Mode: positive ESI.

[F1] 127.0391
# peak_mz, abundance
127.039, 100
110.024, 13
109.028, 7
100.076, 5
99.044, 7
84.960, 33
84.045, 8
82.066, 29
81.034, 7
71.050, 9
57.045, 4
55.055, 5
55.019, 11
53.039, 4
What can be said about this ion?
Best ion formula, uncertain: C6H7O3+. This scan alone may not settle the call. Elutes at 55 s.

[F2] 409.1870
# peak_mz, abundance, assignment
407.230, 14, 
279.100, 15, C16H13N3O2+•
213.123, 20, C10H17N2O3+
205.097, 43, C11H13N2O2+
188.070, 100, C11H10NO2+
146.060, 53, C9H8NO+
129.102, 13, C6H13N2O+
118.065, 13, C8H8N+
98.060, 15, C5H8NO+
86.097, 18, C5H12N+
84.081, 37, C5H10N+
84.045, 22, C4H6NO+
83.050, 26, C5H7O+
70.066, 88, C4H8N+
What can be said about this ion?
Best ion formula, uncertain: C22H25N4O4+. Elutes at 59 s.

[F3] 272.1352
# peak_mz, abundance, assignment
272.135, 42, C10H18N5O4+ precursor
229.129, 15, C9H17N4O3+ (HNCO lost)
212.103, 100, C9H14N3O3+ (CH4N2O lost)
166.097, 37, C8H12N3O+
115.076, 11, C6H11O2+
110.035, 15, C4H4N3O+
98.035, 10, C3H4N3O+
86.097, 20, C5H12N+
84.081, 21, C5H10N+
81.070, 9, C6H9+
72.081, 12, C4H10N+
70.066, 45, C4H8N+
69.070, 29, C5H9+
61.040, 38, 
Best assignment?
Likely formula C10H17N5O4 ([M+H]+, ion C10H18N5O4+). This scan alone may not settle the call. Elutes at 57 s.

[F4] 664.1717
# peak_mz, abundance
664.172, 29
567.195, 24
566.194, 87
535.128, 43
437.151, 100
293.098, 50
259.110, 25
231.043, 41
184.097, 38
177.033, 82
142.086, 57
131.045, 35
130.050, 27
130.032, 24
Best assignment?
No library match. No confident formula. Losses from the precursor: C5H7NO3 to 535.128. By mass alone: 130.050 C5H8NO3+. Elutes at 61 s.

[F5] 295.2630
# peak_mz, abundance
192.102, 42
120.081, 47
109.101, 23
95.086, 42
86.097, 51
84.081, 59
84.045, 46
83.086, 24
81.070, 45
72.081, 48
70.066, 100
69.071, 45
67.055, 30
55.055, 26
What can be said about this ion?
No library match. No confident formula. By mass alone: 109.101 C8H13+, 95.086 C7H11+, 86.097 C5H12N+, 84.081 C5H10N+, 84.045 C4H6NO+, 83.086 C6H11+, 81.070 C6H9+, 72.081 C4H10N+, 70.066 C4H8N+, 69.071 C5H9+, 67.055 C5H7+, 55.055 C4H7+. Elutes at 65 s.

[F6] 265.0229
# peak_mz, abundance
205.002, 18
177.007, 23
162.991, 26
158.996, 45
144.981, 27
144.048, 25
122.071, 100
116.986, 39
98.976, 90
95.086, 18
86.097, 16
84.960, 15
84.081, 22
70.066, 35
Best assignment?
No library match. No confident formula. Losses from the precursor: C2H4O2 to 205.002, C6H12O6 to 84.960. By mass alone: 84.081 C5H10N+, 70.066 C4H8N+. Elutes at 61 s.

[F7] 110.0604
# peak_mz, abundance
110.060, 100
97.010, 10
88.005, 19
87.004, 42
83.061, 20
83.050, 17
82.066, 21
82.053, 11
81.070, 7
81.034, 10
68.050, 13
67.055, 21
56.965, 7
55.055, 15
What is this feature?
Composition C6H8NO+; not identified further. This scan alone may not settle the call. Elutes at 63 s.

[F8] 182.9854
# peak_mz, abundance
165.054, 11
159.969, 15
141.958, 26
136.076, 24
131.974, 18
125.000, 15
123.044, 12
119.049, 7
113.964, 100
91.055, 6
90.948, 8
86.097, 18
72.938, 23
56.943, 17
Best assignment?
Likely iron adduct ion: FeC5H7N2O2+. Elutes at 59 s.

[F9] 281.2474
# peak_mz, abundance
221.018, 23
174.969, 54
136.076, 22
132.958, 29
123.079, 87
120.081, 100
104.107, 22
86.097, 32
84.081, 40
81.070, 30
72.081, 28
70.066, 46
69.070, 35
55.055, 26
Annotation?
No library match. No confident formula. By mass alone: 81.070 C6H9+, 72.081 C4H10N+, 70.066 C4H8N+, 69.070 C5H9+, 55.055 C4H7+. Elutes at 60 s.

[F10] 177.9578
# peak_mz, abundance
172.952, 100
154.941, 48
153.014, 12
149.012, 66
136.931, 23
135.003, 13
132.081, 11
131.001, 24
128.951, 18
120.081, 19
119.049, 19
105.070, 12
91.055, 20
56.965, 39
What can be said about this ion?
Likely metal adduct ion. Elutes at 57 s.

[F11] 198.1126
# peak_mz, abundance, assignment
198.112, 57, C10H16NO3+ precursor
176.981, 88, 
174.984, 100, 
172.952, 23, 
134.096, 17, C9H12N+ (CH2O2 + H2O lost)
128.951, 19, 
95.086, 20, C7H11+
93.070, 18, C7H9+
84.081, 19, C5H10N+
81.070, 22, C6H9+
74.097, 20, C4H12N+
70.066, 33, C4H8N+
69.070, 30, C5H9+
55.055, 17, C4H7+
Best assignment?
Composition C10H16NO3+; not identified further. Elutes at 64 s.
Possible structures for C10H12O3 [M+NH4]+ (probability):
- Coniferyl alcohol, COc1cc(C=CCO)ccc1O (11%)
- not listed (89%)

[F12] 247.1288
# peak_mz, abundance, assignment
247.133, 19, 
231.068, 44, 
228.122, 45, 
201.123, 22, C9H17N2O3+ (CH2O2 lost)
150.055, 18, C8H8NO2+ (C2H11NO3 lost)
135.044, 17, C8H7O2+
132.102, 33, C6H14NO2+
107.049, 53, C7H7O+
86.097, 100, C5H12N+
85.029, 22, C4H5O2+
84.081, 55, C5H10N+
79.055, 23, C6H7+
72.081, 50, C4H10N+
70.066, 43, C4H8N+
What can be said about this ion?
Best ion formula, uncertain: C10H19N2O5+. Elutes at 62 s.
Possible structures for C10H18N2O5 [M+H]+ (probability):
- Asp-Ile, CCC(C)C(NC(=O)C(N)CC(=O)O)C(=O)O (15%)
- beta-Aspartylleucine, CC(C)CC(NC(=O)CC(N)C(=O)O)C(=O)O (6%)
- beta-Asp-Ile, CCC(C)C(NC(=O)CC(N)C(=O)O)C(=O)O (5%)
- Leu-Asp, CC(C)CC(N)C(=O)NC(CC(=O)O)C(=O)O (5%)
- aspartylleucine, CC(C)CC(NC(=O)C(N)CC(=O)O)C(=O)O (4%)
- not listed (65%)

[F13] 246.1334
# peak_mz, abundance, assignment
246.133, 100, C11H20NO5+ precursor
231.068, 24, 
228.123, 38, C11H18NO4+ (H2O lost)
201.123, 17, 
156.102, 13, C8H14NO2+ (C3H6O3 lost)
132.102, 24, C6H14NO2+
113.035, 56, 
107.049, 28, C7H7O+
86.097, 84, C5H12N+
85.029, 35, C4H5O2+
84.081, 55, C5H10N+
79.055, 15, C6H7+
72.081, 43, C4H10N+
70.066, 40, C4H8N+
Which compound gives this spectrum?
Best ion formula, uncertain: C11H20NO5+. Another ion of the same compound would help confirm this. Elutes at 64 s.

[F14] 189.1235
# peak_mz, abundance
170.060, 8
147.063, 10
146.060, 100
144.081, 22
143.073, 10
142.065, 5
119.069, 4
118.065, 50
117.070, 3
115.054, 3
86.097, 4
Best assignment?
Likely formula C8H16N2O3 ([M+H]+, ion C8H17N2O3+). Some main peaks are unassigned, so the spectrum may be mixed. Elutes at 60 s.

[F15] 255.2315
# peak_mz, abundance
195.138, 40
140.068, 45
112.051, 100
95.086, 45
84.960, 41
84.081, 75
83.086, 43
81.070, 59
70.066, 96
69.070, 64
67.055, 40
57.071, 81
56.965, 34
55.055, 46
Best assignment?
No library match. No confident formula. By mass alone: 95.086 C7H11+, 83.086 C6H11+, 81.070 C6H9+, 69.070 C5H9+, 67.055 C5H7+, 57.071 C4H9+, 55.055 C4H7+. Elutes at 64 s.

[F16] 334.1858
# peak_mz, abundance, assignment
334.185, 93, C15H28NO7+ precursor
137.060, 32, C8H9O2+
130.050, 14, C5H8NO3+
113.060, 8, C6H9O2+
109.065, 18, C7H9O+
86.097, 8, C5H12N+
85.065, 7, C5H9O+
85.029, 100, C4H5O2+
84.081, 9, C5H10N+
84.045, 22, C4H6NO+
81.070, 8, C6H9+
70.066, 12, C4H8N+
67.055, 14, C5H7+
60.081, 16, C3H10N+
What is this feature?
Probably CAR 8:1;O3, C15H27NO7, as [M+H]+. Elutes at 58 s.

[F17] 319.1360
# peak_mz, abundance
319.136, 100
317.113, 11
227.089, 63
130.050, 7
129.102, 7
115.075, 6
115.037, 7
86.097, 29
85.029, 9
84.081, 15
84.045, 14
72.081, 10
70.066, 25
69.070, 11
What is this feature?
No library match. No confident formula. By mass alone: 130.050 C5H8NO3+, 86.097 C5H12N+, 85.029 C4H5O2+, 84.081 C5H10N+, 84.045 C4H6NO+, 72.081 C4H10N+, 70.066 C4H8N+, 69.070 C5H9+. Elutes at 58 s.

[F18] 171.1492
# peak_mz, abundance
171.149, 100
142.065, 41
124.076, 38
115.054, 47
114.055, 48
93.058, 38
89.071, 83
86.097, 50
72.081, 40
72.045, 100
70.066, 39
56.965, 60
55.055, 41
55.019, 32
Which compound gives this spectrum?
Likely formula C9H18N2O ([M+H]+, ion C9H19N2O+). Elutes at 55 s.

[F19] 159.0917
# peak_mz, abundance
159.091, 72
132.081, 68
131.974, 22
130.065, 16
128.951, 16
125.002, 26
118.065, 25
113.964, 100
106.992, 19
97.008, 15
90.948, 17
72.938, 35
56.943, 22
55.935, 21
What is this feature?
Best ion formula, uncertain: C10H11N2+. This scan alone may not settle the call. Some main peaks are unassigned, so the spectrum may be mixed. Elutes at 65 s.

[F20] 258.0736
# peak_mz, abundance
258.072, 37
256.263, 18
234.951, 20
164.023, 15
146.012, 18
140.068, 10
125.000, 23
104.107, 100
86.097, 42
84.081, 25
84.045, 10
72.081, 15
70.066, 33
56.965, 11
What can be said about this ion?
Composition C12H13NNaO4+; not identified further. Another ion of the same compound would help confirm this. Elutes at 56 s.

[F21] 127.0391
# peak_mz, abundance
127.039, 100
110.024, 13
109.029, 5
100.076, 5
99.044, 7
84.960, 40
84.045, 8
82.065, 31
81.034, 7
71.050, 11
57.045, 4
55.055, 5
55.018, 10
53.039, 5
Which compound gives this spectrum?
Best ion formula, uncertain: C6H7O3+. This scan alone may not settle the call. Elutes at 66 s.

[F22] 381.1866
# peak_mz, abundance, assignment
338.189, 21, 
261.144, 33, C11H21N2O5+
219.134, 9, C9H19N2O4+
185.098, 100, 
184.073, 6, 
128.107, 8, C7H14NO+
126.025, 29, 
120.081, 10, C8H10N+
114.091, 42, C6H12NO+
86.097, 22, C5H12N+
84.081, 12, C5H10N+
72.081, 28, C4H10N+
70.066, 29, C4H8N+
60.081, 9, C3H10N+
What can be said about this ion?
Best ion formula, uncertain: C15H29N2O9+. The call may need more than this one scan. Elutes at 55 s.

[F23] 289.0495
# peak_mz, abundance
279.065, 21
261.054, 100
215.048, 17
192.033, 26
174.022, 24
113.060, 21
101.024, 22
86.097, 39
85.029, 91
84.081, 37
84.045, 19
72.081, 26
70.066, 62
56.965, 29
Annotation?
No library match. Formula candidates: C10H13N2O6S+ (score 0.42, explains 86%). By mass alone: 101.024 C4H5O3+, 86.097 C5H12N+, 85.029 C4H5O2+, 84.081 C5H10N+, 84.045 C4H6NO+, 72.081 C4H10N+, 70.066 C4H8N+. Elutes at 63 s.

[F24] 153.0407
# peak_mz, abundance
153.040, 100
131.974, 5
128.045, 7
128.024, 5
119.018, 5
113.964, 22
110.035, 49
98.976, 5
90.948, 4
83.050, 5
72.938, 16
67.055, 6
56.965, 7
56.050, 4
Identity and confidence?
Likely formula C5H4N4O2 ([M+H]+, ion C5H5N4O2+). Elutes at 54 s.

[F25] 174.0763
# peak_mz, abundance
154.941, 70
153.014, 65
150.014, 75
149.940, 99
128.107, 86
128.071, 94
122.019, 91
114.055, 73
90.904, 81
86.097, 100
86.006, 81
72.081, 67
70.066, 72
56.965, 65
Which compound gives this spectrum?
Best ion formula, uncertain: C7H12NO4+. This scan alone may not settle the call. Some main peaks are unassigned, so the spectrum may be mixed. Elutes at 62 s.

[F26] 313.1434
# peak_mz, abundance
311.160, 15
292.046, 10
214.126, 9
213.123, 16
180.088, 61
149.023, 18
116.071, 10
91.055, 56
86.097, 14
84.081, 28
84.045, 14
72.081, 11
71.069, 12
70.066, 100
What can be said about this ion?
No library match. No confident formula. By mass alone: 116.071 C5H10NO2+, 91.055 C7H7+, 86.097 C5H12N+, 84.081 C5H10N+, 84.045 C4H6NO+, 72.081 C4H10N+, 70.066 C4H8N+. Elutes at 56 s.

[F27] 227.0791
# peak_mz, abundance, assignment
227.078, 100, C11H12N2NaO2+ precursor
210.052, 18, C11H9NNaO2+ (NH3 lost)
182.057, 15, C10H9NNaO+ (CH3NO lost)
172.952, 22, 
154.942, 13, 
116.071, 89, C5H10NO2+
96.006, 20, C2H3NNaO2+
95.086, 14, C7H11+
86.097, 86, 
84.081, 17, C5H10N+
81.070, 11, C6H9+
70.066, 95, C4H8N+
69.070, 21, C5H9+
60.045, 14, C2H6NO+
Best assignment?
Best ion formula, uncertain: C11H12N2NaO2+. Another ion of the same compound would help confirm this. Elutes at 63 s.

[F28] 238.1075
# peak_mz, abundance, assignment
213.941, 34, 
192.102, 47, C11H14NO2+ (CH2O2 lost)
188.924, 28, 
172.953, 50, 
166.086, 30, C9H12NO2+ (C3H4O2 lost)
154.942, 34, 
133.086, 31, C6H13O3+
120.081, 100, C8H10N+
95.086, 34, C7H11+
89.060, 83, C4H9O2+
86.097, 52, C5H12N+
84.081, 50, C5H10N+
72.081, 32, C4H10N+
70.066, 54, C4H8N+
What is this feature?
[M+H]+ of C12H15NO4; best candidate, uncertain: N-lactoyl-phenylalanine, CC(O)C(=O)NC(Cc1ccccc1)C(=O)O. Elutes at 56 s.
Possible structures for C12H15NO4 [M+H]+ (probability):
- N-lactoyl-phenylalanine, CC(O)C(=O)NC(Cc1ccccc1)C(=O)O (54%)
- not listed (46%)

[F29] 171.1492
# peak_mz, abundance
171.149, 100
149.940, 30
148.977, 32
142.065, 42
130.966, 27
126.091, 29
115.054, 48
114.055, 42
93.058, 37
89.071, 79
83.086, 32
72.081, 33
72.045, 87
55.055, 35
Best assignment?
Likely formula C9H18N2O ([M+H]+, ion C9H19N2O+). Elutes at 66 s.

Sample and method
Sample origin: Mus musculus
MS platform: Q Exactive Plus
Study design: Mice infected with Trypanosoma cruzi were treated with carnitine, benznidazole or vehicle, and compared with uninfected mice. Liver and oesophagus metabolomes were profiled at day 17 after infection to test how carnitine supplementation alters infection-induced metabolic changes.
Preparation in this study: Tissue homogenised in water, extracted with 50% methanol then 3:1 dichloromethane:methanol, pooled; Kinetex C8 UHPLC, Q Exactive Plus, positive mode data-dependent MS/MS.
Sample: time: 17 days after infection; material: liver; strain: C3H/HeJ; health: acute Chagas disease; method: C8 column, positive mode, Q Exactive Plus; treatment: infected, carnitine
Project: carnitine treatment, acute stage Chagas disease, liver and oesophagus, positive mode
